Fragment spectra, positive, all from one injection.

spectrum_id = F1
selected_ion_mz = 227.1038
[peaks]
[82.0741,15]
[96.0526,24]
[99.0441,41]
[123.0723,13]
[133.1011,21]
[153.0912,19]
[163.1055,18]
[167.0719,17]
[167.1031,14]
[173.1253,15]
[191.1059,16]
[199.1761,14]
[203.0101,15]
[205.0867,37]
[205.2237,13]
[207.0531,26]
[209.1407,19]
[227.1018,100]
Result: Low-mass fragments fit 153.0912 C9H13O2+, 133.1011 C10H13+, 99.0441 C5H7O2+. No confident formula. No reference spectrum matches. Retention 155 s.

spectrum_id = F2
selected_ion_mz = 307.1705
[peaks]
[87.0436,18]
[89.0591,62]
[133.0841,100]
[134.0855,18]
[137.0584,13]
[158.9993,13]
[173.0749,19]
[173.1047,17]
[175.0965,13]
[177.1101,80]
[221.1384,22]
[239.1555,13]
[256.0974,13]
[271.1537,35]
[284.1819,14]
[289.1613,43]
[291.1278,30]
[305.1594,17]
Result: Low-mass fragments fit 89.0591 C4H9O2+, 87.0436 C4H7O2+. Commonly read as 89.0591 (polyethylene glycol unit), though other structures fit. No confident formula. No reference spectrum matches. Retention 176 s.

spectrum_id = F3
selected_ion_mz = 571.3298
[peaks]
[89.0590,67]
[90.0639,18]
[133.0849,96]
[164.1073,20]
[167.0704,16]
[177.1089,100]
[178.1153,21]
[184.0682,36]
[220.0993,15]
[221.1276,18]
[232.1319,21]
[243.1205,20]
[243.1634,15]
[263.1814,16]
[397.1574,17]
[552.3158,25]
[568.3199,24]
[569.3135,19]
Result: Tentative composition C26H51O13+. A better scan would help confirm this. Some main peaks are unassigned, so the spectrum may be mixed. Retention 213 s.

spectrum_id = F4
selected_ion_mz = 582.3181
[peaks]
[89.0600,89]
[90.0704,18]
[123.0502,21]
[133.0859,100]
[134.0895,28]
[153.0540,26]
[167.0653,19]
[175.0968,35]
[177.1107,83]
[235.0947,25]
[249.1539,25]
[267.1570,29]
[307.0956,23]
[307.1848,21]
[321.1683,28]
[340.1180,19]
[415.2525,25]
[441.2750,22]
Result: Low-mass fragments fit 133.0859 C6H13O3+, 89.0600 C4H9O2+. Commonly read as 133.0859 (polyethylene glycol unit), 89.0600 (polyethylene glycol unit), though other structures fit. No confident formula. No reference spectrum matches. Retention 214 s.

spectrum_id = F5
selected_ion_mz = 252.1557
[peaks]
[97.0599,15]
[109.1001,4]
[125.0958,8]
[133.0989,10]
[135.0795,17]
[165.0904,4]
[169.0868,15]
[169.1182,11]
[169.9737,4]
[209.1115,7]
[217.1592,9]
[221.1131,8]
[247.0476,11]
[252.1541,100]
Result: Losses from the precursor: CH5N to 221.1131. Low-mass fragments fit 125.0958 C8H13O+, 109.1001 C8H13+. No confident formula. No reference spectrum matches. Retention 256 s.

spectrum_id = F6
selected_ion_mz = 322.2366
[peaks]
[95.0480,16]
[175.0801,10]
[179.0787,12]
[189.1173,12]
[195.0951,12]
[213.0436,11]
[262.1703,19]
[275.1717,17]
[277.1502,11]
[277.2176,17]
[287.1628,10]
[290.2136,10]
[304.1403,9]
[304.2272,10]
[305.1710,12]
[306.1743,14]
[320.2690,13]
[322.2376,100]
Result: Tentative composition C19H32NO3+. Retention 257 s.

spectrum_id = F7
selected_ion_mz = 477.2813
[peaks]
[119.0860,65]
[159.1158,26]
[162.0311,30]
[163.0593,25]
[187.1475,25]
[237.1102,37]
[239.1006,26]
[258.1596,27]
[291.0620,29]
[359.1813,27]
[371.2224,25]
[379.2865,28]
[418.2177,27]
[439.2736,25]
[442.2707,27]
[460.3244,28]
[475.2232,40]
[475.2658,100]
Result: Low-mass fragments fit 159.1158 C12H15+. No confident formula. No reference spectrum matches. Retention 271 s.

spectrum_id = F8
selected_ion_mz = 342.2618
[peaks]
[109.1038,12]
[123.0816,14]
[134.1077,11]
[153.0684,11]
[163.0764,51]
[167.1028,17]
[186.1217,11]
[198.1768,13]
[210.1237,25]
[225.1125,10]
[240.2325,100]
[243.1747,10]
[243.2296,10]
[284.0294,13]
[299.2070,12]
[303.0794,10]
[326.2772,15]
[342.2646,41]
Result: Tentative composition C19H36NO4+. A better scan would help confirm this. Retention 287 s.

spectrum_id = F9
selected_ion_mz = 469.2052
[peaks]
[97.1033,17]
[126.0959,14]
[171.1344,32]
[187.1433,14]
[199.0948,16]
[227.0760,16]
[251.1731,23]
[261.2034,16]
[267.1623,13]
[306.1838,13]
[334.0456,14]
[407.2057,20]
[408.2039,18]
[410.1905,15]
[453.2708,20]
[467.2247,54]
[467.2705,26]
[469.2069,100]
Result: No confident formula. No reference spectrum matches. Retention 296 s.

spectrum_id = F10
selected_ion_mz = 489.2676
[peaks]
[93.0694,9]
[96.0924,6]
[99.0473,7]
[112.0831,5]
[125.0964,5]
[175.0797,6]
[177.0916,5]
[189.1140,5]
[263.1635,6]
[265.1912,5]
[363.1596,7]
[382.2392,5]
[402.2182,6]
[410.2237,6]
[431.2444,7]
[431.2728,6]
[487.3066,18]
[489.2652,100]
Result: Low-mass fragments fit 125.0964 C8H13O+, 93.0694 C7H9+. No confident formula. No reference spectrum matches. Retention 302 s.

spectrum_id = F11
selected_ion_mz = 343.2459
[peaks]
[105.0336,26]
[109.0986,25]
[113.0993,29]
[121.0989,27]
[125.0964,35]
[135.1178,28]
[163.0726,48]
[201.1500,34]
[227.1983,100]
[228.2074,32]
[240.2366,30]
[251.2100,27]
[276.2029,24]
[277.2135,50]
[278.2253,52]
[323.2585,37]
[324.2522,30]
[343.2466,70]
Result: Tentative composition C19H35O5+. A better scan would help confirm this. Some main peaks are unassigned, so the spectrum may be mixed. Retention 310 s.

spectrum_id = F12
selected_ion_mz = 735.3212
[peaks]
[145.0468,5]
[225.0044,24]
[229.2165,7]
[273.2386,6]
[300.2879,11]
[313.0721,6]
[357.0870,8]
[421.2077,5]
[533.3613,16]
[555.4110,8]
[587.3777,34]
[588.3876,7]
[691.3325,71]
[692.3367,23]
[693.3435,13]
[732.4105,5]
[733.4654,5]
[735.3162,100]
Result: Tentative composition C35H52NaO15+. A better scan would help confirm this. Retention 330 s.

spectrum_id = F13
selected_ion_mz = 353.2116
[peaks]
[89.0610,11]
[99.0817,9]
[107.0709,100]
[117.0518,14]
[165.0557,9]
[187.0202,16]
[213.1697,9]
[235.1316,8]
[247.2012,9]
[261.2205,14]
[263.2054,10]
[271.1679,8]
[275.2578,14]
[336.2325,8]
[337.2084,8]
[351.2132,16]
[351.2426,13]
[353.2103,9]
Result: C18H34NaO3S+; most likely C18H34O3S as [M+Na]+. No structure assigned. This ion alone may not settle the call. (p = 0.78). Retention 353 s.
Peaks: 107.0709 C4H11O3+; 247.2012 C15H28NaO+; 261.2205 C18H29O+; 353.2103 C18H34NaO3S+ (precursor)

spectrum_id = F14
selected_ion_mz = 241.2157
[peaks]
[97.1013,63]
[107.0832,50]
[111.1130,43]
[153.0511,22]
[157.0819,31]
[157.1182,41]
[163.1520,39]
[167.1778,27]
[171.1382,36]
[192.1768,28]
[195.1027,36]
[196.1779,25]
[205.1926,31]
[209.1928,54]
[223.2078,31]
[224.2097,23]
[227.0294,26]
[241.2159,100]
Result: The ion is C15H29O2+. Some main peaks are unassigned, so the spectrum may be mixed. Retention 363 s.

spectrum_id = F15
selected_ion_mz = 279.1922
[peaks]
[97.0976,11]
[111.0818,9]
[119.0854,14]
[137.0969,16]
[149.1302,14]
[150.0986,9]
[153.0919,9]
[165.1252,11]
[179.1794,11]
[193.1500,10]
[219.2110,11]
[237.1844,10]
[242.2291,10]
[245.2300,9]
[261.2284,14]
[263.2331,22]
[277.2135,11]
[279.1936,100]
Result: The ion is C15H28NaO3+. This ion alone may not settle the call. Retention 375 s.

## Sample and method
Sample origin: Homo sapiens
Mass spectrometer: maXis
Preparation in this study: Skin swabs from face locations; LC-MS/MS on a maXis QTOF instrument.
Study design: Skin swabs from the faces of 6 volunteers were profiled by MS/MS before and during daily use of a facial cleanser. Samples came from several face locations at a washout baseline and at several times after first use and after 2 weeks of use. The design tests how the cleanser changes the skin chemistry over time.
Treatment: Colgate facial cleanser
Time: day 1, 8 hours after first use
Material: facial skin swab
Study: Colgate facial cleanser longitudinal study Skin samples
